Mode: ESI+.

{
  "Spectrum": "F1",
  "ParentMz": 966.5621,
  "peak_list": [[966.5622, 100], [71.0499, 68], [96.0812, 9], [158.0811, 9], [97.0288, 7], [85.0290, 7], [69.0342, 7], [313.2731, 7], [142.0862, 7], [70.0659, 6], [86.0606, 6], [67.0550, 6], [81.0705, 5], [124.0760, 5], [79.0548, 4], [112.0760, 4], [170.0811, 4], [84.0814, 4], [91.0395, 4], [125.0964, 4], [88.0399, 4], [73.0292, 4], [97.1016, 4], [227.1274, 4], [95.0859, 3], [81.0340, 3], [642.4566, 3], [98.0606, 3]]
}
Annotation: Small ions: 170.0811 C8H12NO3+, 158.0811 C7H12NO3+, 142.0862 C7H12NO2+, 125.0964 C8H13O+, 124.0760 C7H10NO+, 112.0760 C6H10NO+, 97.1016 C7H13+, 97.0288 C5H5O2+, 96.0812 C6H10N+, 91.0395 C3H7O3+, 88.0399 C3H6NO2+, 86.0606 C4H8NO+, 79.0548 C6H7+. CE 27.5.

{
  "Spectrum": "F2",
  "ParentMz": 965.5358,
  "peak_list": [[311.2578, 100, "C19H35O3+"], [69.0706, 16, "C5H9+"], [83.0861, 16, "C6H11+"], [97.1016, 12, "C7H13+"], [98.9846, 6, "H4O4P+"], [71.0863, 5, "C5H11+"], [447.2505, 4, "C22H40O7P+"], [111.1172, 4], [81.0705, 3], [155.0103, 3]]
}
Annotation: Best ion formula, uncertain: C44H87O18P2+. CE 27.5.

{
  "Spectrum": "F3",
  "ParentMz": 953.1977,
  "peak_list": [[587.0816, 100, "C30H19O13+"], [121.0286, 16, "C7H5O2+"], [153.0182, 11, "C7H5O4+"], [147.0440, 7, "C9H7O2+"], [531.0919, 6, "C28H19O11+"], [405.0604, 5, "C22H13O8+"], [85.0290, 5, "C4H5O2+"], [297.0393, 5, "C16H9O6+"], [471.0706, 3]]
}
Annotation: Best ion formula, uncertain: C44H41O24+. CE 27.5.

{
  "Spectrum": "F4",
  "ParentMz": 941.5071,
  "peak_list": [[941.5068, 100, "C46H78NaO18+ precursor"], [681.3448, 7, "C33H54NaO13+"], [519.2936, 6, "C27H44NaO8+"], [85.0289, 5, "C4H5O2+"], [97.0289, 5, "C5H5O2+"], [405.1363, 5, "C15H26NaO11+"], [501.2299, 5, "C22H38NaO11+"], [67.0550, 4, "C5H7+"], [81.0705, 4, "C6H9+"], [73.0291, 3, "C3H5O2+"], [91.0395, 3, "C3H7O3+"], [663.2850, 3], [69.0342, 3, "C4H5O+"], [79.0549, 3, "C6H7+"], [95.0859, 3, "C7H11+"], [81.0341, 2, "C5H5O+"], [283.1515, 2, "C13H24NaO5+"], [91.0547, 2, "C7H7+"], [93.0702, 2, "C7H9+"], [243.0839, 2, "C9H16NaO6+"], [105.0703, 2, "C8H9+"], [109.1020, 2, "C8H13+"], [121.1013, 2, "C9H13+"], [347.0946, 2, "C12H20NaO10+"], [779.4611, 2], [101.0238, 2, "C4H5O3+"], [107.0860, 1, "C8H11+"], [127.0393, 1, "C6H7O3+"]]
}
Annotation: Likely formula C46H78O18 ([M+Na]+, ion C46H78NaO18+). CE 27.5.

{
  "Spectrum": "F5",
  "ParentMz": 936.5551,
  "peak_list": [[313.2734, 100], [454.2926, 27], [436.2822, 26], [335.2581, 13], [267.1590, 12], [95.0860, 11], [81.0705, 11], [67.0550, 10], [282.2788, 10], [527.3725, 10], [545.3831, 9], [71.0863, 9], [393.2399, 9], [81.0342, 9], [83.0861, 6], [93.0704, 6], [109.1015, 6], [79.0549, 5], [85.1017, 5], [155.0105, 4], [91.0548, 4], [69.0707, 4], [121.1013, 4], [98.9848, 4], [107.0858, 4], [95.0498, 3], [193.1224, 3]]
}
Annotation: Small ions: 109.1015 C8H13+, 95.0860 C7H11+, 93.0704 C7H9+, 83.0861 C6H11+. CE 27.5.

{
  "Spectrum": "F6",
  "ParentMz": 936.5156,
  "peak_list": [[81.0342, 100, "C5H5O+"], [91.0547, 94, "C7H7+"], [81.0705, 94, "C6H9+"], [559.3628, 90, "C33H51O7+"], [211.1324, 86, "C12H19O3+"], [67.0550, 85, "C5H7+"], [285.1696, 83, "C15H25O5+"], [105.0704, 77, "C8H9+"], [93.0704, 68, "C7H9+"], [267.1591, 68, "C15H23O4+"], [193.1225, 64, "C12H17O2+"], [349.2376, 64, "C21H33O4+"], [479.3009, 62, "C27H43O7+"], [119.0856, 60, "C9H11+"], [79.0549, 60, "C6H7+"], [107.0858, 55, "C8H11+"], [275.2003, 55, "C18H27O2+"], [85.0291, 52, "C4H5O2+"], [69.0705, 49, "C5H9+"], [95.0495, 48, "C6H7O+"], [541.3539, 47], [133.1009, 38, "C10H13+"], [95.0859, 37, "C7H11+"], [147.1168, 37, "C11H15+"], [83.0860, 34, "C6H11+"], [83.0498, 33, "C5H7O+"], [227.1265, 33], [131.0854, 32, "C10H11+"]]
}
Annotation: Best ion formula, uncertain: C45H78NO19+. CE 27.5.

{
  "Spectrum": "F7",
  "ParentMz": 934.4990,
  "peak_list": [[557.3472, 100, "C33H49O7+"], [291.1951, 70, "C18H27O3+"], [575.3579, 68, "C33H51O8+"], [81.0341, 66, "C5H5O+"], [81.0705, 65, "C6H9+"], [91.0548, 58, "C7H7+"], [79.0548, 53, "C6H7+"], [93.0703, 51, "C7H9+"], [67.0550, 51, "C5H7+"], [283.1539, 47, "C15H23O5+"], [211.1326, 45, "C12H19O3+"], [105.0702, 44, "C8H9+"], [107.0859, 41, "C8H11+"], [365.2313, 39], [95.0496, 38, "C6H7O+"], [119.0859, 37, "C9H11+"], [285.1699, 37, "C15H25O5+"], [69.0706, 36, "C5H9+"], [227.1272, 35, "C12H19O4+"], [85.0290, 34, "C4H5O2+"], [267.1591, 34, "C15H23O4+"], [83.0862, 32, "C6H11+"], [193.1219, 30, "C12H17O2+"], [145.1009, 27, "C11H13+"], [133.1011, 26, "C10H13+"], [349.2370, 26, "C21H33O4+"], [477.2845, 26, "C27H41O7+"], [163.1117, 25, "C11H15O+"]]
}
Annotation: Likely formula C45H72O19 ([M+NH4]+, ion C45H76NO19+). CE 27.5.

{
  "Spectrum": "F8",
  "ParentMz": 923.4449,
  "peak_list": [[923.4448, 100, "C41H72NaO21+ precursor"], [501.2303, 16, "C22H38NaO11+"], [663.2827, 15, "C28H48NaO16+"], [405.1361, 5, "C15H26NaO11+"], [97.0289, 5, "C5H5O2+"], [81.0342, 5, "C5H5O+"], [85.0290, 4, "C4H5O2+"], [283.1519, 4, "C13H24NaO5+"], [73.0292, 3, "C3H5O2+"], [91.0395, 3, "C3H7O3+"], [79.0549, 2, "C6H7+"], [69.0342, 2, "C4H5O+"], [347.0941, 2], [91.0547, 2, "C7H7+"], [81.0705, 2, "C6H9+"], [93.0705, 2, "C7H9+"], [761.3948, 2, "C35H62NaO16+"], [283.0625, 2], [149.0960, 2, "C10H13O+"], [243.0838, 2, "C9H16NaO6+"], [121.1012, 2, "C9H13+"], [193.1224, 2, "C12H17O2+"], [67.0549, 1, "C5H7+"], [95.0496, 1, "C6H7O+"], [101.0237, 1, "C4H5O3+"], [105.0700, 1, "C8H9+"], [131.0858, 1, "C10H11+"], [339.1779, 1, "C16H28NaO6+"]]
}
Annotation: Likely formula C41H72O21 ([M+Na]+, ion C41H72NaO21+). CE 27.5.

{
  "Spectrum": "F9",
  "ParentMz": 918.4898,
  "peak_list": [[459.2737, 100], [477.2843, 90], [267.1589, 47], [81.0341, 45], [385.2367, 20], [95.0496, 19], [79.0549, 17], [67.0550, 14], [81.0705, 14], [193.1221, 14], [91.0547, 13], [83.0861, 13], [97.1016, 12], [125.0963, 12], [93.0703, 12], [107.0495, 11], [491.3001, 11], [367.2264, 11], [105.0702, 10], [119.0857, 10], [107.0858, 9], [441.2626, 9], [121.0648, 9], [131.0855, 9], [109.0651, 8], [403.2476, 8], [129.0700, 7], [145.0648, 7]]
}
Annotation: Small ions: 131.0855 C10H11+, 129.0700 C10H9+, 125.0963 C8H13O+, 121.0648 C8H9O+, 119.0857 C9H11+, 109.0651 C7H9O+, 107.0858 C8H11+, 107.0495 C7H7O+, 105.0702 C8H9+, 97.1016 C7H13+, 95.0496 C6H7O+, 93.0703 C7H9+, 91.0547 C7H7+. CE 27.5.

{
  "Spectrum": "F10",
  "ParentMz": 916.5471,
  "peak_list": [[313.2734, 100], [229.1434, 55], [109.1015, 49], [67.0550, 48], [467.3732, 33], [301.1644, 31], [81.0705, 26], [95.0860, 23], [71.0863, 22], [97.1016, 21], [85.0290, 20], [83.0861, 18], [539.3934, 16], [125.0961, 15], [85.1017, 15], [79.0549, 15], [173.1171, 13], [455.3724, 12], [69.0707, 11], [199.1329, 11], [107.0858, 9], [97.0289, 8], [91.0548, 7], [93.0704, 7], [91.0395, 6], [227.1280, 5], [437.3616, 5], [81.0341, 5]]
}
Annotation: Small ions: 173.1171 C9H17O3+, 125.0961 C8H13O+, 109.1015 C8H13+, 107.0858 C8H11+, 97.1016 C7H13+, 97.0289 C5H5O2+, 95.0860 C7H11+, 93.0704 C7H9+, 91.0548 C7H7+, 91.0395 C3H7O3+, 85.1017 C6H13+. CE 27.5.

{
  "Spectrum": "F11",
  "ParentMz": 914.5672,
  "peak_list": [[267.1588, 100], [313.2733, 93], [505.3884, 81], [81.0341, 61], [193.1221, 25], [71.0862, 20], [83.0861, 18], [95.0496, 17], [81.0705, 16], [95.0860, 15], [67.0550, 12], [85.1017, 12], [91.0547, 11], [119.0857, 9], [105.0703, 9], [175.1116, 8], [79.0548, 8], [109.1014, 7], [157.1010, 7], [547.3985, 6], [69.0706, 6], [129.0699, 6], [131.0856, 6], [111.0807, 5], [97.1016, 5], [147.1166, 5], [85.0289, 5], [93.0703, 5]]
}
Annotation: Small ions: 157.1010 C12H13+, 147.1166 C11H15+, 131.0856 C10H11+, 129.0699 C10H9+, 119.0857 C9H11+, 111.0807 C7H11O+, 109.1014 C8H13+, 105.0703 C8H9+, 97.1016 C7H13+, 95.0860 C7H11+, 95.0496 C6H7O+, 91.0547 C7H7+, 85.1017 C6H13+, 83.0861 C6H11+, 81.0705 C6H9+, 81.0341 C5H5O+. CE 27.5.

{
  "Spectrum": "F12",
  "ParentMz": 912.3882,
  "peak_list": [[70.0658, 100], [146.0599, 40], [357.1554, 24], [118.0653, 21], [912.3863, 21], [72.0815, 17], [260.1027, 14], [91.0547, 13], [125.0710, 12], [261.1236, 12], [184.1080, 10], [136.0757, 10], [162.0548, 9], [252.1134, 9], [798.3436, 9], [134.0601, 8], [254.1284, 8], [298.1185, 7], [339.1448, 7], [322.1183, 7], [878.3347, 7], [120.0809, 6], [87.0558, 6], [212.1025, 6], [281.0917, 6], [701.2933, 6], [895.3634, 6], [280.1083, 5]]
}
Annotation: Small ions: 136.0757 C8H10NO+, 125.0710 C6H9N2O+, 120.0809 C8H10N+, 118.0653 C8H8N+, 91.0547 C7H7+, 87.0558 C3H7N2O+. CE 27.5.

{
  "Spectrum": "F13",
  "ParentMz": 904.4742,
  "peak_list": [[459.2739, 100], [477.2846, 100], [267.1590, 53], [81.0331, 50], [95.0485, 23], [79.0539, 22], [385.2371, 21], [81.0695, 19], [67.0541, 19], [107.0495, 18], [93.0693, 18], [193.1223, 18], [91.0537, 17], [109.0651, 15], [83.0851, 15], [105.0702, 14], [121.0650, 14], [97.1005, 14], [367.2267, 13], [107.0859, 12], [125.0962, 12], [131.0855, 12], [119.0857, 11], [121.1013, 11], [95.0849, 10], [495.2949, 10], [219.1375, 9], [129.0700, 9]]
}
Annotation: Small ions: 131.0855 C10H11+, 129.0700 C10H9+, 125.0962 C8H13O+, 121.1013 C9H13+, 121.0650 C8H9O+, 119.0857 C9H11+, 109.0651 C7H9O+, 107.0859 C8H11+, 107.0495 C7H7O+, 105.0702 C8H9+, 83.0851 C6H11+, 81.0695 C6H9+, 81.0331 C5H5O+, 79.0539 C6H7+, 67.0541 C5H7+. CE 27.5.

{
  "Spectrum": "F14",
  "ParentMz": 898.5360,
  "peak_list": [[313.2735, 100, "C19H37O3+"], [283.1533, 48, "C15H23O5+"], [81.0341, 28, "C5H5O+"], [227.1275, 28, "C12H19O4+"], [67.0549, 27, "C5H7+"], [163.1120, 26, "C11H15O+"], [107.0493, 26, "C7H7O+"], [81.0704, 25, "C6H9+"], [95.0860, 25, "C7H11+"], [71.0862, 22, "C5H11+"], [79.0549, 19, "C6H7+"], [153.1274, 19, "C10H17O+"], [191.1067, 18, "C12H15O2+"], [97.0288, 17, "C5H5O2+"], [209.1173, 17, "C12H17O3+"], [265.1434, 17, "C15H21O4+"], [93.0704, 16, "C7H9+"], [107.0858, 16, "C8H11+"], [135.1171, 15, "C10H15+"], [91.0548, 14, "C7H7+"], [181.1224, 14, "C11H17O2+"], [467.3732, 14, "C28H51O5+"], [83.0862, 13, "C6H11+"], [97.1018, 13, "C7H13+"], [85.0290, 13, "C4H5O2+"], [145.1012, 13, "C11H13+"], [83.0497, 13, "C5H7O+"], [69.0705, 12, "C5H9+"]]
}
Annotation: Best ion formula, uncertain: C43H80NO18+. CE 27.5.

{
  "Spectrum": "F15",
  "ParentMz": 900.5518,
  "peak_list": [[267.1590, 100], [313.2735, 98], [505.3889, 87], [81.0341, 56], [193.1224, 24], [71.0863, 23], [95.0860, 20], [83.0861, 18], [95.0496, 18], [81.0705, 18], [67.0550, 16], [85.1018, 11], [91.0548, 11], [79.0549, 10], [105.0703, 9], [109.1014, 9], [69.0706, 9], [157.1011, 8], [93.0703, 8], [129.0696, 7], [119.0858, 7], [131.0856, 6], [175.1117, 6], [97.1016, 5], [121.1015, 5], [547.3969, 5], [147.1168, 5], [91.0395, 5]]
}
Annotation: Small ions: 157.1011 C12H13+, 147.1168 C11H15+, 131.0856 C10H11+, 129.0696 C10H9+, 121.1015 C9H13+, 119.0858 C9H11+, 109.1014 C8H13+, 105.0703 C8H9+, 97.1016 C7H13+, 95.0860 C7H11+, 95.0496 C6H7O+, 93.0703 C7H9+, 91.0548 C7H7+. CE 27.5.

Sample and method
Study organism: Vachellia farnesiana
Instrument: Q Exactive
Study: Reference metabolome of Vachellia farnesiana, several tissues, redundant spectra removed
